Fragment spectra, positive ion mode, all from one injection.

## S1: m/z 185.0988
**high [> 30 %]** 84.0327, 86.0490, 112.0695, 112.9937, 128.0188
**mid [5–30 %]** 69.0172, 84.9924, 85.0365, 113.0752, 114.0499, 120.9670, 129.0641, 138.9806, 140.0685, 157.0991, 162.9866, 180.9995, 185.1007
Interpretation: Formula: undetermined. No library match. Retention time: 2.2 min.

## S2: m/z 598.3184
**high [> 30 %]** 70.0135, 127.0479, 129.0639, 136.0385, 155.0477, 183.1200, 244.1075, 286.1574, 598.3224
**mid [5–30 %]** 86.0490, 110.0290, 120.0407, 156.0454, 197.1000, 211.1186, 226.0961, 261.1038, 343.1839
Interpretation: Formula: undetermined. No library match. Retention time: 2.5 min.

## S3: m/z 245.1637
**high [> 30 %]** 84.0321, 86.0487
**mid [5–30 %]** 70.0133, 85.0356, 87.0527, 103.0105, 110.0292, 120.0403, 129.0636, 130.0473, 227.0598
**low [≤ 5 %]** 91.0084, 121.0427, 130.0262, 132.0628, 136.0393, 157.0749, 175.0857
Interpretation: Candidate ion formulas, none certain: C15H21N2O+, score 0.18. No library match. Retention time: 2.5 min.

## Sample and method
Mass spectrometer: impact HD
Sample: extract: methanol; setting: growth temperature 30 C; run type: medium control; medium: DSMZ medium 1
Data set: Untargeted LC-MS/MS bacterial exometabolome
Tags: Natural products
